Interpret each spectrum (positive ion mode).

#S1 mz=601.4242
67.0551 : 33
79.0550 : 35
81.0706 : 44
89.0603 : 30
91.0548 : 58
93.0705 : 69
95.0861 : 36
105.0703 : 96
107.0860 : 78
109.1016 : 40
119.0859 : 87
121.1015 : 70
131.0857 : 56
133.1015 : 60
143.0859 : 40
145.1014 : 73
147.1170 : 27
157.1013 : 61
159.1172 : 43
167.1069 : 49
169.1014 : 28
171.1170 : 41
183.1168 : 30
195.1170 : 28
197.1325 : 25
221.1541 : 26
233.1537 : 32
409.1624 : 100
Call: Composition C40H57O4+; not identified further. Energy setting: 27.5.
Fragment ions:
- 233.1537 C15H21O2+
- 221.1541 C14H21O2+
- 197.1325 C15H17+
- 195.1170 C15H15+
- 183.1168 C14H15+
- 171.1170 C13H15+
- 169.1014 C13H13+
- 167.1069 C10H15O2+
- 159.1172 C12H15+
- 157.1013 C12H13+
- 147.1170 C11H15+
- 145.1014 C11H13+
- 143.0859 C11H11+
- 133.1015 C10H13+
- 131.0857 C10H11+
- 121.1015 C9H13+
- 119.0859 C9H11+
- 109.1016 C8H13+
- 107.0860 C8H11+
- 105.0703 C8H9+
- 95.0861 C7H11+
- 93.0705 C7H9+
- 91.0548 C7H7+
- 81.0706 C6H9+
- 79.0550 C6H7+
- 67.0551 C5H7+

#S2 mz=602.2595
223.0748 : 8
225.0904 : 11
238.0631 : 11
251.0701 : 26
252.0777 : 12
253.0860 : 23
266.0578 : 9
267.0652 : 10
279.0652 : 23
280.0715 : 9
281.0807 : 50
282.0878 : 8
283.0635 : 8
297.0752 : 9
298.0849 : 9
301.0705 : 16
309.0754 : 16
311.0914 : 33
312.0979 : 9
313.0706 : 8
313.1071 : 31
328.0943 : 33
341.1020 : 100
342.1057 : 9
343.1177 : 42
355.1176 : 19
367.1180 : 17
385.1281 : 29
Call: [M+NH4]+ of C31H36O11; a weak lead is CC=C(C)C(=O)OC1c2cc3c(c(O)c2-c2c(cc(OC)c(OC)c2O)C(OC(=O)C(C)=CC)C(C)(O)C1C)OCO3 or something close to it. Energy setting: 27.5.
Candidates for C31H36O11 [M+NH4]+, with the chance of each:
- CC=C(C)C(=O)OC1c2cc3c(c(O)c2-c2c(cc(OC)c(OC)c2O)C(OC(=O)C(C)=CC)C(C)(O)C1C)OCO3 10%
- something else 90%
Fragment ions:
- 385.1281 C21H21O7+
- 367.1180 C21H19O6+
- 355.1176 C20H19O6+
- 343.1177 C19H19O6+
- 341.1020 C19H17O6+
- 328.0943 C18H16O6+•
- 313.1071 C18H17O5+
- 313.0706 C17H13O6+
- 311.0914 C18H15O5+
- 309.0754 C18H13O5+
- 301.0705 C16H13O6+
- 281.0807 C17H13O4+
- 279.0652 C17H11O4+
- 267.0652 C16H11O4+
- 253.0860 C16H13O3+
- 252.0777 C16H12O3+•
- 251.0701 C16H11O3+
- 238.0631 C15H10O3+•
- 225.0904 C15H13O2+
- 223.0748 C15H11O2+

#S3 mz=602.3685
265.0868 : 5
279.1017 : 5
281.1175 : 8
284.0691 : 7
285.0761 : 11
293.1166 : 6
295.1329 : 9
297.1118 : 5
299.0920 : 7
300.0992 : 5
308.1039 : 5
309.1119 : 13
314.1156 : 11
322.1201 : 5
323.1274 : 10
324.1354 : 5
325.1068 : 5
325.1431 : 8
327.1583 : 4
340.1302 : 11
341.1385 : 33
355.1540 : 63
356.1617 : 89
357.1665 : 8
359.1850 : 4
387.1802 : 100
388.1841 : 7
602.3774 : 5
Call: Candidate ion formulas, none certain: C34H52NO8+ (score 0.76, explains 90%). Assuming C34H52NO8+: main product ions: 387.1802 C22H27O6+, 359.1850 C21H27O5+, 355.1540 C21H23O5+, 341.1385 C20H21O5+, 325.1431 C20H21O4+, 325.1068 C19H17O5+, 323.1274 C20H19O4+, 309.1119 C19H17O4+, 299.0920 C17H15O5+, 297.1118 C18H17O4+, 295.1329 C19H19O3+, 285.0761 C16H13O5+, 281.1175 C18H17O3+, 279.1017 C18H15O3+, 265.0868 C17H13O3+. Energy setting: 27.5.

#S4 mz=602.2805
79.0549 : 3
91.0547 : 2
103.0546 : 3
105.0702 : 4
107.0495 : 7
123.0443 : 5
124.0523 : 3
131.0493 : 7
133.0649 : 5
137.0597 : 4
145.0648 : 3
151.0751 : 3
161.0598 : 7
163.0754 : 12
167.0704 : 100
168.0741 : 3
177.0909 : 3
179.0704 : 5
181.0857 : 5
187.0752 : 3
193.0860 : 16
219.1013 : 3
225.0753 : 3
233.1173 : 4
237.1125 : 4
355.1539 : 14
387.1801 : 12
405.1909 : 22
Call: [M+NH4]+ of C28H40O13; a weak lead is COc1cc(CC(CO)C(COC2OC(CO)C(O)C(O)C2O)Cc2cc(OC)c(O)c(OC)c2)cc(OC)c1O or something close to it. Class: Lignan glycosides. Energy setting: 27.5.
Candidates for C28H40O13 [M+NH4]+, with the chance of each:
- COc1cc(CC(CO)C(COC2OC(CO)C(O)C(O)C2O)Cc2cc(OC)c(O)c(OC)c2)cc(OC)c1O 23%
- COCC(Cc1cc(OC)c(O)c(OC)c1)C(COC1OC(CO)C(O)C(O)C1O)Cc1cc(O)c(O)c(OC)c1 4%
- COc1cc(CC(CO)C(CO)Cc2cc(OC)c(OC3OC(CO)C(O)C(O)C3O)c(OC)c2)cc(OC)c1O 3%
- something else 70%
Fragment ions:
- 405.1909 C22H29O7+
- 233.1173 C14H17O3+
- 193.0860 C11H13O3+
- 181.0857 C10H13O3+
- 179.0704 C10H11O3+
- 167.0704 C9H11O3+
- 163.0754 C10H11O2+
- 161.0598 C10H9O2+
- 133.0649 C9H9O+
- 131.0493 C9H7O+
- 123.0443 C7H7O2+
- 107.0495 C7H7O+
- 105.0702 C8H9+

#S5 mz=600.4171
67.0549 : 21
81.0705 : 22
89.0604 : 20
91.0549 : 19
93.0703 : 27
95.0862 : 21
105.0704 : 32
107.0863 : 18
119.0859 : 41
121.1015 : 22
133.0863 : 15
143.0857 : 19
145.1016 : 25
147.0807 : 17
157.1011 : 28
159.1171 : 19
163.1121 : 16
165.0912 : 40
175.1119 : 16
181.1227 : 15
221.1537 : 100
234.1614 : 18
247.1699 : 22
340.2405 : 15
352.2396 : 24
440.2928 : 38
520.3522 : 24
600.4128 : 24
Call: Small ions: 163.1121 C11H15O+, 159.1171 C12H15+, 157.1011 C12H13+, 145.1016 C11H13+, 143.0857 C11H11+, 133.0863 C6H13O3+, 121.1015 C9H13+, 119.0859 C9H11+, 105.0704 C8H9+, 93.0703 C7H9+. Often a marker: 133.0863 (polyethylene glycol unit); isomers are possible. Energy setting: 27.5.

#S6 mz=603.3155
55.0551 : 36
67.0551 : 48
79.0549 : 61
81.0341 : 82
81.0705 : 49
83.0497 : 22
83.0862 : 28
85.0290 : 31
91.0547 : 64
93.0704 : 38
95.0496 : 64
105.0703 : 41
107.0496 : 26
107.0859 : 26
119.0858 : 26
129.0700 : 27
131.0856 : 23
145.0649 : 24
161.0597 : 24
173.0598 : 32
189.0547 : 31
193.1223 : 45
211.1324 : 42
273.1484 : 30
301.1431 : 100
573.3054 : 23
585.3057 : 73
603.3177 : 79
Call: Tentative composition C33H47O10+. Energy setting: 27.5.
Fragment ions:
- 603.3177 precursor
- 585.3057 C33H45O9+ loss of H2O
- 573.3054 C32H45O9+ loss of CH2O
- 301.1431 C18H21O4+
- 273.1484 C17H21O3+
- 211.1324 C12H19O3+
- 193.1223 C12H17O2+
- 189.0547 C11H9O3+
- 173.0598 C11H9O2+
- 161.0597 C10H9O2+
- 145.0649 C10H9O+
- 131.0856 C10H11+
- 129.0700 C10H9+
- 119.0858 C9H11+
- 107.0859 C8H11+
- 107.0496 C7H7O+
- 105.0703 C8H9+
- 95.0496 C6H7O+
- 93.0704 C7H9+
- 91.0547 C7H7+
- 85.0290 C4H5O2+
- 83.0862 C6H11+
- 83.0497 C5H7O+
- 81.0705 C6H9+
- 81.0341 C5H5O+
- 79.0549 C6H7+
- 67.0551 C5H7+
- 55.0551 C4H7+

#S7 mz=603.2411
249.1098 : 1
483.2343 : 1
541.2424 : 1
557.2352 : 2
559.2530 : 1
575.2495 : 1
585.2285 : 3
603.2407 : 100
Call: Ion C29H40NaO12+, likely [M+Na]+ of C29H40O12; structure open. Energy setting: 27.5.

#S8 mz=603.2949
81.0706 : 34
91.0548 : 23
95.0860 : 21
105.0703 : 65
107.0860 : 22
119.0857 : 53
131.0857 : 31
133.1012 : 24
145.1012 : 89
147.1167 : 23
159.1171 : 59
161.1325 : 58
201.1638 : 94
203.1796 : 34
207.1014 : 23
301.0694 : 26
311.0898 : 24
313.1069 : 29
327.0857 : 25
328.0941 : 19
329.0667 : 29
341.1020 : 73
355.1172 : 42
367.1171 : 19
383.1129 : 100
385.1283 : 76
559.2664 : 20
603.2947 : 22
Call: Small ions: 161.1325 C12H17+, 159.1171 C12H15+, 147.1167 C11H15+, 145.1012 C11H13+, 133.1012 C10H13+, 131.0857 C10H11+, 119.0857 C9H11+, 107.0860 C8H11+, 105.0703 C8H9+, 95.0860 C7H11+, 91.0548 C7H7+. Often a marker: 91.0548 (benzyl or tropylium); isomers are possible. Energy setting: 27.5.

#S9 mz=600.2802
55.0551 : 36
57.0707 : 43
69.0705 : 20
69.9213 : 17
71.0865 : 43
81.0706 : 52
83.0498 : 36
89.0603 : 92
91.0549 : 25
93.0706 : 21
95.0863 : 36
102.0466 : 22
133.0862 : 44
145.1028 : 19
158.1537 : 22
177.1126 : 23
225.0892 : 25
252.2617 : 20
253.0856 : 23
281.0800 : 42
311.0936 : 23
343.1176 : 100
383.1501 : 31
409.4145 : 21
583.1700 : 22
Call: Tentative composition C32H42NO10+. Energy setting: 27.5.
Fragment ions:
- 383.1501 C22H23O6+
- 343.1176 C19H19O6+
- 253.0856 C16H13O3+
- 177.1126 C8H17O4+
- 158.1537 C9H20NO+
- 133.0862 C6H13O3+
- 102.0466 C8H6+•
- 95.0863 C7H11+
- 93.0706 C7H9+
- 91.0549 C7H7+
- 89.0603 C4H9O2+
- 83.0498 C5H7O+
- 81.0706 C6H9+
- 71.0865 C5H11+
- 69.0705 C5H9+
- 57.0707 C4H9+
- 55.0551 C4H7+

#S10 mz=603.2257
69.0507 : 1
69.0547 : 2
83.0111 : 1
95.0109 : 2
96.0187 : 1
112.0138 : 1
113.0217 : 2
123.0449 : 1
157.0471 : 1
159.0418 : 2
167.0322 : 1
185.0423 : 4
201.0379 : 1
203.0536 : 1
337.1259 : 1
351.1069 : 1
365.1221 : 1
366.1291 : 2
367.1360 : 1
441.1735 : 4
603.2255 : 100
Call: Tentative composition C25H40NaO15+. Energy setting: 27.5.
Fragment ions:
- 603.2255 precursor
- 441.1735 C19H30NaO10+
- 367.1360 C16H24NaO8+
- 366.1291 C16H23NaO8+•
- 365.1221 C16H22NaO8+
- 337.1259 C15H22NaO7+
- 203.0536 C6H12NaO6+
- 201.0379 C6H10NaO6+
- 185.0423 C6H10NaO5+
- 167.0322 C6H8NaO4+
- 159.0418 C8H8NaO2+
- 157.0471 C5H10NaO4+
- 123.0449 C7H7O2+
- 113.0217 C3H6NaO3+
- 95.0109 C3H4NaO2+
- 83.0111 C2H4NaO2+

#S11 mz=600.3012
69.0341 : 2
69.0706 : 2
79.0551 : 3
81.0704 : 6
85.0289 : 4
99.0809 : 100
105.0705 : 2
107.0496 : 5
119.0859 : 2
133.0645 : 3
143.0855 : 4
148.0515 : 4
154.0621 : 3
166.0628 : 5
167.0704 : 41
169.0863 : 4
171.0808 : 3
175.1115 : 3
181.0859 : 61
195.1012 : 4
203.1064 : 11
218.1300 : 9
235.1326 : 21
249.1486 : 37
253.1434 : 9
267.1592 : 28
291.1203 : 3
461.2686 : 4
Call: Small ions: 99.0809 C6H11O+, 81.0704 C6H9+. Energy setting: 27.5.

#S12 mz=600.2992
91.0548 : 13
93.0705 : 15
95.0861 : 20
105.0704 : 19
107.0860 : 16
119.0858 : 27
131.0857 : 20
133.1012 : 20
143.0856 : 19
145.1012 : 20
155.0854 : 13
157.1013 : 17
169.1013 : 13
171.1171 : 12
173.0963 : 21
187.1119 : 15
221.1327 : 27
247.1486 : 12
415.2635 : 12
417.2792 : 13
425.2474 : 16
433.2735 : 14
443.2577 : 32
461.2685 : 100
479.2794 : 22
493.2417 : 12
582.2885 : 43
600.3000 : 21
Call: Tentative composition C33H46NO7S+. Energy setting: 27.5.
Fragment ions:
- 600.3000 precursor
- 582.2885 C33H44NO6S+ loss of H2O
- 493.2417 C30H37O4S+
- 479.2794 C30H39O5+
- 461.2685 C30H37O4+
- 443.2577 C30H35O3+
- 433.2735 C29H37O3+
- 425.2474 C30H33O2+
- 417.2792 C29H37O2+
- 415.2635 C29H35O2+
- 247.1486 C19H19+
- 221.1327 C17H17+
- 187.1119 C13H15O+
- 173.0963 C12H13O+
- 171.1171 C13H15+
- 169.1013 C13H13+
- 157.1013 C12H13+
- 155.0854 C12H11+
- 145.1012 C11H13+
- 143.0856 C11H11+
- 133.1012 C10H13+
- 131.0857 C10H11+
- 119.0858 C9H11+
- 107.0860 C8H11+
- 105.0704 C8H9+
- 95.0861 C7H11+
- 93.0705 C7H9+
- 91.0548 C7H7+

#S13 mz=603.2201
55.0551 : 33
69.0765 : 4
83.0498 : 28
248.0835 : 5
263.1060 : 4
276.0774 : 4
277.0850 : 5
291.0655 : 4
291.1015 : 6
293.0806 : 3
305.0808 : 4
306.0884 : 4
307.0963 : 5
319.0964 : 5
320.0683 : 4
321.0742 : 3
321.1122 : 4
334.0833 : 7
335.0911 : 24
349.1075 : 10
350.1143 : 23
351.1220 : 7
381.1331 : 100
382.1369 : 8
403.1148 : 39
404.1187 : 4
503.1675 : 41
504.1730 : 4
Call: Tentative composition C32H36NaO10+. Energy setting: 27.5.
Fragment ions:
- 503.1675 C27H28NaO8+
- 403.1148 C22H20NaO6+
- 381.1331 C22H21O6+
- 351.1220 C19H20NaO5+
- 350.1143 C21H18O5+•
- 349.1075 C21H17O5+
- 335.0911 C20H15O5+
- 319.0964 C20H15O4+
- 307.0963 C19H15O4+
- 305.0808 C19H13O4+
- 291.1015 C19H15O3+
- 291.0655 C18H11O4+
- 277.0850 C16H14NaO3+
- 83.0498 C5H7O+
- 55.0551 C4H7+

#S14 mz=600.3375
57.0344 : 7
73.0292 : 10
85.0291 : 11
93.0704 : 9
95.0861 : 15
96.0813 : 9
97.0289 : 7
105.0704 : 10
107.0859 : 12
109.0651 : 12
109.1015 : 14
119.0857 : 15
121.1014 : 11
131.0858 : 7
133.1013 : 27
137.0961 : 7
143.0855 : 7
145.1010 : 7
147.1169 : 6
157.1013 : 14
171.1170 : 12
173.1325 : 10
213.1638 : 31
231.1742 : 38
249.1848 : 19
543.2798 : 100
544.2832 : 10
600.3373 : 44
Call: Tentative composition C30H50NO11+. Energy setting: 27.5.
Fragment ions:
- 600.3373 precursor
- 543.2798 C27H43O11+ loss of C3H7N
- 249.1848 C16H25O2+
- 231.1742 C16H23O+
- 213.1638 C16H21+
- 173.1325 C13H17+
- 171.1170 C13H15+
- 157.1013 C12H13+
- 147.1169 C11H15+
- 145.1010 C11H13+
- 143.0855 C11H11+
- 137.0961 C9H13O+
- 133.1013 C10H13+
- 131.0858 C10H11+
- 121.1014 C9H13+
- 119.0857 C9H11+
- 109.1015 C8H13+
- 109.0651 C7H9O+
- 107.0859 C8H11+
- 105.0704 C8H9+
- 97.0289 C5H5O2+
- 96.0813 C6H10N+
- 95.0861 C7H11+
- 93.0704 C7H9+
- 85.0291 C4H5O2+
- 73.0292 C3H5O2+
- 57.0344 C3H5O+

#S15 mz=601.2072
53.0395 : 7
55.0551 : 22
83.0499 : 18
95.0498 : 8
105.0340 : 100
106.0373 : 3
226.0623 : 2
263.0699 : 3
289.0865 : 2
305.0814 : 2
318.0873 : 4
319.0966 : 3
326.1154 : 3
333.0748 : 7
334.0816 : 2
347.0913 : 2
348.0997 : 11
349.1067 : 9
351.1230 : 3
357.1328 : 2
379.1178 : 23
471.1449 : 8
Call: Tentative composition C34H33O10+. Energy setting: 27.5.
Fragment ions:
- 471.1449 C28H23O7+
- 379.1178 C22H19O6+
- 349.1067 C21H17O5+
- 348.0997 C21H16O5+•
- 105.0340 C7H5O+
- 95.0498 C6H7O+
- 83.0499 C5H7O+
- 55.0551 C4H7+
- 53.0395 C4H5+

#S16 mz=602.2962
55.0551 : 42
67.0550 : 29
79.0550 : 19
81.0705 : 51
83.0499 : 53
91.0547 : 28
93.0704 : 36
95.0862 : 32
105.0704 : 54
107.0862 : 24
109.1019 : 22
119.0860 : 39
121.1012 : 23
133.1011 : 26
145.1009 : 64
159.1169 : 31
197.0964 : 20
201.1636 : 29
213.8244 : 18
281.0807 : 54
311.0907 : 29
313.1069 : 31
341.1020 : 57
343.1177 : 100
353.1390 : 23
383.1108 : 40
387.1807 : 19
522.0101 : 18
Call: Tentative composition C32H44NO10+. Energy setting: 27.5.
Fragment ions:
- 387.1807 C22H27O6+
- 353.1390 C21H21O5+
- 343.1177 C19H19O6+
- 341.1020 C19H17O6+
- 313.1069 C18H17O5+
- 281.0807 C17H13O4+
- 201.1636 C15H21+
- 197.0964 C14H13O+
- 159.1169 C12H15+
- 145.1009 C11H13+
- 133.1011 C10H13+
- 121.1012 C9H13+
- 119.0860 C9H11+
- 109.1019 C8H13+
- 107.0862 C8H11+
- 105.0704 C8H9+
- 95.0862 C7H11+
- 93.0704 C7H9+
- 91.0547 C7H7+
- 83.0499 C5H7O+
- 81.0705 C6H9+
- 79.0550 C6H7+
- 67.0550 C5H7+
- 55.0551 C4H7+

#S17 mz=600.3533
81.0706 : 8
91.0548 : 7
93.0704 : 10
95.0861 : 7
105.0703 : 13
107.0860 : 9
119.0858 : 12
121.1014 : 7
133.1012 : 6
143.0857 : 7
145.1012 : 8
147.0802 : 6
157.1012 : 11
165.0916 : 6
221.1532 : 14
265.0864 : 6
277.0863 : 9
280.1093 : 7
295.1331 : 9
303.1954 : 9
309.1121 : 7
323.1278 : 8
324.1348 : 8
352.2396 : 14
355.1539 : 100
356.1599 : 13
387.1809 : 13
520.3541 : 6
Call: Small ions: 165.0916 C10H13O2+, 157.1012 C12H13+, 147.0802 C10H11O+, 145.1012 C11H13+, 143.0857 C11H11+, 133.1012 C10H13+, 121.1014 C9H13+, 119.0858 C9H11+, 107.0860 C8H11+, 105.0703 C8H9+, 95.0861 C7H11+, 93.0704 C7H9+, 91.0548 C7H7+. Energy setting: 27.5.

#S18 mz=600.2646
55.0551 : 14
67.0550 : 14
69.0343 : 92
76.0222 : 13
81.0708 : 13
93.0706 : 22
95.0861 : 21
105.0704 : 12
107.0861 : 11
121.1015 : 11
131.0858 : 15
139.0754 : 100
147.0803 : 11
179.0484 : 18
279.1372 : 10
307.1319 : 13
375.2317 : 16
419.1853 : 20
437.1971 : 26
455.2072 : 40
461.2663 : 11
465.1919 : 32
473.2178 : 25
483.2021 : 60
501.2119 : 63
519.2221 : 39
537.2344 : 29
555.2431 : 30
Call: Tentative composition C28H42NO13+. Energy setting: 27.5.
Fragment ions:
- 555.2431 C27H39O12+ loss of CH3NO
- 537.2344 C27H37O11+ loss of CH5NO2
- 519.2221 C27H35O10+ loss of CH7NO3
- 501.2119 C27H33O9+ loss of CH9NO4
- 483.2021 C27H31O8+
- 473.2178 C26H33O8+
- 465.1919 C27H29O7+
- 455.2072 C26H31O7+
- 437.1971 C26H29O6+
- 419.1853 C26H27O5+
- 375.2317 C26H31O2+
- 147.0803 C10H11O+
- 139.0754 C8H11O2+
- 131.0858 C10H11+
- 121.1015 C9H13+
- 107.0861 C8H11+
- 105.0704 C8H9+
- 95.0861 C7H11+
- 93.0706 C7H9+
- 81.0708 C6H9+
- 69.0343 C4H5O+
- 67.0550 C5H7+
- 55.0551 C4H7+

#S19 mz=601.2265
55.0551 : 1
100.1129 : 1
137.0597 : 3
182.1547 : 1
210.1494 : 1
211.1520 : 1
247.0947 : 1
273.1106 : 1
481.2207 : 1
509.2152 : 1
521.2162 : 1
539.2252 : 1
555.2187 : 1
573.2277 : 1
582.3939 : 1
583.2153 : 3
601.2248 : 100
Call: Tentative composition C29H38NaO12+. Energy setting: 27.5.
Fragment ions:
- 601.2248 precursor
- 583.2153 C29H36NaO11+ loss of H2O
- 539.2252 C28H36NaO9+ loss of CH2O3
- 521.2162 C28H34NaO8+ loss of CH4O4
- 509.2152 C27H34NaO8+ loss of C2H4O4
- 481.2207 C26H34NaO7+
- 273.1106 C14H18NaO4+
- 247.0947 C12H16NaO4+
- 137.0597 C8H9O2+
- 55.0551 C4H7+

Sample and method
Organism listed for the study: Schisandra chinensis
Mass spectrometer: Q Exactive
Dataset: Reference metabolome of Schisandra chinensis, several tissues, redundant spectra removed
